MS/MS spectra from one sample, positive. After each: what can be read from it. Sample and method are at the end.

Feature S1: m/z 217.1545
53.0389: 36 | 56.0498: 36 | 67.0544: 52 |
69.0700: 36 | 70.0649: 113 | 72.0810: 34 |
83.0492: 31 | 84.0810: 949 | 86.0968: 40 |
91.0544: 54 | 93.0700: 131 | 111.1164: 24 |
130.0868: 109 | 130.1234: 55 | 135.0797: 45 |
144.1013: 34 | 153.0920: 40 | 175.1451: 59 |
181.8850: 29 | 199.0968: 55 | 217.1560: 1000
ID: By mass alone: 93.0700 C7H9+, 84.0810 C5H10N+, 70.0649 C4H8N+, 67.0544 C5H7+. No confident formula. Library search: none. RT 611 s.

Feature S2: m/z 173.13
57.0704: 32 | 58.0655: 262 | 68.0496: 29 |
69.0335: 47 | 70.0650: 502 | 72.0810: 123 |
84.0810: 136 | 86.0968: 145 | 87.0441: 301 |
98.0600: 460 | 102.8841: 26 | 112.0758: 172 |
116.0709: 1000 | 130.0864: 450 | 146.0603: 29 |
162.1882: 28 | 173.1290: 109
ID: By mass alone: 130.0864 C6H12NO2+, 116.0709 C5H10NO2+, 112.0758 C6H10NO+, 98.0600 C5H8NO+, 87.0441 C4H7O2+, 86.0968 C5H12N+, 84.0810 C5H10N+, 72.0810 C4H10N+, 70.0650 C4H8N+, 58.0655 C3H8N+. No confident formula. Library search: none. RT 621 s.

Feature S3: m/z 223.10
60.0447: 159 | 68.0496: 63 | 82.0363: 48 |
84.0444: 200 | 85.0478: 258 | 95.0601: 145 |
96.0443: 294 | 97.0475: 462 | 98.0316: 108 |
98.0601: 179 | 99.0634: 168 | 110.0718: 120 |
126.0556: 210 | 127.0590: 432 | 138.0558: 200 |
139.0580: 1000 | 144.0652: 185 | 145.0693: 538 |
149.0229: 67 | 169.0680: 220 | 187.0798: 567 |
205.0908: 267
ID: By mass alone: 95.0601 C5H7N2+, 68.0496 C4H6N+. No confident formula. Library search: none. RT 622 s.

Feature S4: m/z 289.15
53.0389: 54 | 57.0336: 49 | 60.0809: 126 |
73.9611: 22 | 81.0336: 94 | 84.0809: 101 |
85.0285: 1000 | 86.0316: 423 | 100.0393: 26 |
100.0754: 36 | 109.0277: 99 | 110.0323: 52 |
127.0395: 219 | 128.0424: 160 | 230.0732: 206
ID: By mass alone: 85.0285 C4H5O2+, 84.0809 C5H10N+, 81.0336 C5H5O+, 60.0809 C3H10N+, 53.0389 C4H5+. No confident formula. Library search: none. RT 623 s.

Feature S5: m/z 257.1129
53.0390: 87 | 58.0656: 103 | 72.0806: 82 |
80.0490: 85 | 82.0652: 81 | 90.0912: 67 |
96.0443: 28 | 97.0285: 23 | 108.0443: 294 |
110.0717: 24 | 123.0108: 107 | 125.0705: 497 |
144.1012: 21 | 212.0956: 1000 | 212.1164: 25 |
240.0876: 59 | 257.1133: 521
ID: By mass alone: 125.0705 C6H9N2O+, 108.0443 C6H6NO+, 90.0912 C4H12NO+, 82.0652 C5H8N+, 72.0806 C4H10N+, 58.0656 C3H8N+, 53.0390 C4H5+. No confident formula. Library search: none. RT 626 s.

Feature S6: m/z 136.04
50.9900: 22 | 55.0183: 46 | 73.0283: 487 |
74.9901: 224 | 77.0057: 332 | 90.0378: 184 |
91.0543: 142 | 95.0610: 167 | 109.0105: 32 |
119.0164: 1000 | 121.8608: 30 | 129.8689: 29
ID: No confident formula. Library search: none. RT 628 s.

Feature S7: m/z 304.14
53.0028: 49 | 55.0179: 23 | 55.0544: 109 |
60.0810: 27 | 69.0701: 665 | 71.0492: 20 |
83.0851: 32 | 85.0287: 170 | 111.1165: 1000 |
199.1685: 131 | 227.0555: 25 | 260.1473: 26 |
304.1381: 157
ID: By mass alone: 111.1165 C8H15+, 85.0287 C4H5O2+, 69.0701 C5H9+, 55.0544 C4H7+. No confident formula. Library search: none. RT 632 s.

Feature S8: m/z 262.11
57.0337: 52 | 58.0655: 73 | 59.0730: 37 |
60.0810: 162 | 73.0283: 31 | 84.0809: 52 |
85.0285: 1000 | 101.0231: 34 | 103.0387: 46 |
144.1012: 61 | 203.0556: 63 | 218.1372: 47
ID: By mass alone: 85.0285 C4H5O2+, 84.0809 C5H10N+, 60.0810 C3H10N+, 58.0655 C3H8N+, 57.0337 C3H5O+. No confident formula. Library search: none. RT 633 s.

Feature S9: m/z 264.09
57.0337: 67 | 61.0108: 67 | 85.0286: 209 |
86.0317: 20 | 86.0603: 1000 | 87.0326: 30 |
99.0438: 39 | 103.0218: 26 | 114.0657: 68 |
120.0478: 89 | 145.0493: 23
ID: By mass alone: 86.0603 C4H8NO+, 85.0286 C4H5O2+, 57.0337 C3H5O+. No confident formula. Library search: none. RT 634 s.

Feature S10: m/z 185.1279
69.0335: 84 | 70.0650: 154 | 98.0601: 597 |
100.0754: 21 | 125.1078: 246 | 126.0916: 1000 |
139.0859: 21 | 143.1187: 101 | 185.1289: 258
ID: By mass alone: 126.0916 C7H12NO+, 125.1078 C7H13N2+, 98.0601 C5H8NO+, 70.0650 C4H8N+, 69.0335 C4H5O+. No confident formula. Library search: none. RT 638 s.

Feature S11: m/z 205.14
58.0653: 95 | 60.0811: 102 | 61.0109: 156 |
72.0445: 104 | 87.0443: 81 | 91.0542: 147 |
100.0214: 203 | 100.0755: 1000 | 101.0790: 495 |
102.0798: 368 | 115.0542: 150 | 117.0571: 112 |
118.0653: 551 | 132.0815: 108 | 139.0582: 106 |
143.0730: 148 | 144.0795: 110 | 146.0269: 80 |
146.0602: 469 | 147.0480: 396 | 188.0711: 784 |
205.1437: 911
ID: No confident formula. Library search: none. RT 640 s.

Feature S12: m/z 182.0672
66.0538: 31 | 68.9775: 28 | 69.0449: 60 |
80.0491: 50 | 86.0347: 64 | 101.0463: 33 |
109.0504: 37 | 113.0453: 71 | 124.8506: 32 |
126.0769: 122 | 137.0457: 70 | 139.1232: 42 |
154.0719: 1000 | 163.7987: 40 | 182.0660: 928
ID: By mass alone: 137.0457 C5H5N4O+, 80.0491 C5H6N+, 69.0449 C3H5N2+. No confident formula. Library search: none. RT 644 s.

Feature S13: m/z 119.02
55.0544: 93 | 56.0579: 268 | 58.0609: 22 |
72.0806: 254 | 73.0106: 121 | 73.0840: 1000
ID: No confident formula. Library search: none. RT 648 s.

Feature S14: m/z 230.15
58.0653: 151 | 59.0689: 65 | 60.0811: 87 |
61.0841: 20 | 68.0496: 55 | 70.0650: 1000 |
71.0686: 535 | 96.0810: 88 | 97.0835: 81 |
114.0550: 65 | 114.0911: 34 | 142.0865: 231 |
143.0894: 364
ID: By mass alone: 142.0865 C7H12NO2+, 114.0550 C5H8NO2+, 96.0810 C6H10N+, 70.0650 C4H8N+, 68.0496 C4H6N+, 60.0811 C3H10N+, 58.0653 C3H8N+. No confident formula. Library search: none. RT 651 s.

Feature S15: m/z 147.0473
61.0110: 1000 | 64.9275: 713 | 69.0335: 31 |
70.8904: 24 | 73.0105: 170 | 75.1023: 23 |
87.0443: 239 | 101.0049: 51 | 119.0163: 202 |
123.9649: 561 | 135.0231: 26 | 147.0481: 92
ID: By mass alone: 87.0443 C4H7O2+. No confident formula. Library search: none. RT 652 s.

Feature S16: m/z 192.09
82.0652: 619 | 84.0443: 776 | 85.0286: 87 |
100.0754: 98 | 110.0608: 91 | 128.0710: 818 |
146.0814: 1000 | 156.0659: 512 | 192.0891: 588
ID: By mass alone: 100.0754 C5H10NO+, 84.0443 C4H6NO+, 82.0652 C5H8N+. No confident formula. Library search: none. RT 661 s.

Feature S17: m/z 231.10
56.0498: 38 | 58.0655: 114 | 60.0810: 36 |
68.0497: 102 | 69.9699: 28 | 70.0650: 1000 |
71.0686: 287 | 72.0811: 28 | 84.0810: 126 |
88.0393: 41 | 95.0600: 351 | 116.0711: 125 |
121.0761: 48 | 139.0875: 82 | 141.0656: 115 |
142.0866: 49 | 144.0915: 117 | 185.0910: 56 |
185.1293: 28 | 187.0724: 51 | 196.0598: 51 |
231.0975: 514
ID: By mass alone: 95.0600 C5H7N2+, 84.0810 C5H10N+, 70.0650 C4H8N+, 68.0497 C4H6N+, 58.0655 C3H8N+. No confident formula. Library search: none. RT 663 s.

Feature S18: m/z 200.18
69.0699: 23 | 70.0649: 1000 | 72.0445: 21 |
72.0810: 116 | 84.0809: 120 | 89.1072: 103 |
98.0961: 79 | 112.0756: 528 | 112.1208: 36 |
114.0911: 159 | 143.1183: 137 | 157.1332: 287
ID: No confident formula. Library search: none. RT 669 s.

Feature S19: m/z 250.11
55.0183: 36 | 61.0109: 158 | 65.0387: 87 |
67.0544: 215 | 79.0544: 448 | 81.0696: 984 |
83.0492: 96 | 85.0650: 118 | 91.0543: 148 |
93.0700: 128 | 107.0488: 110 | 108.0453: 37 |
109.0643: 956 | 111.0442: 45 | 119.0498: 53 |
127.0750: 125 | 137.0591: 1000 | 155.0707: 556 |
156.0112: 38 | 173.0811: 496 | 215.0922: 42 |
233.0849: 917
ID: By mass alone: 173.0811 C8H13O4+, 127.0750 C7H11O2+, 93.0700 C7H9+, 91.0543 C7H7+, 85.0650 C5H9O+, 83.0492 C5H7O+, 81.0696 C6H9+, 79.0544 C6H7+, 67.0544 C5H7+, 65.0387 C5H5+. No confident formula. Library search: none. RT 673 s.

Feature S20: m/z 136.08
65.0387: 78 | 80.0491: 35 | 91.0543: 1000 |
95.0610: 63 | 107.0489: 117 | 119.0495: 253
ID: No confident formula. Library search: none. RT 674 s.

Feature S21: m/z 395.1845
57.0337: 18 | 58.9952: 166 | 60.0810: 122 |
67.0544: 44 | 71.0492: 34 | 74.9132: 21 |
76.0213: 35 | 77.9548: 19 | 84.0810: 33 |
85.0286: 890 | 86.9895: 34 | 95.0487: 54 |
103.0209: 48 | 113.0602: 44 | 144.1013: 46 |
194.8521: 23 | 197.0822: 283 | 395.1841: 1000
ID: By mass alone: 95.0487 C6H7O+, 85.0286 C4H5O2+, 60.0810 C3H10N+. No confident formula. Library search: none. RT 674 s.

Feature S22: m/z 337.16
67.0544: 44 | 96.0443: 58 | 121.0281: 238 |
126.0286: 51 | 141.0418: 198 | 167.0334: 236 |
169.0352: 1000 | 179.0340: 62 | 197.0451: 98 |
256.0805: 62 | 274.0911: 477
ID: By mass alone: 121.0281 C7H5O2+, 96.0443 C5H6NO+. No confident formula. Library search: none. RT 678 s.

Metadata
Sample origin: Homo sapiens
Acquired on: Q Exactive
This injection: material: urine; smoking: NonSmoker; clinical group: resistant hypertension patients; extract: chloroform/methanol/water (1:3:1); method: pHILIC, Q Exactive, positive mode MS/MS
Dataset: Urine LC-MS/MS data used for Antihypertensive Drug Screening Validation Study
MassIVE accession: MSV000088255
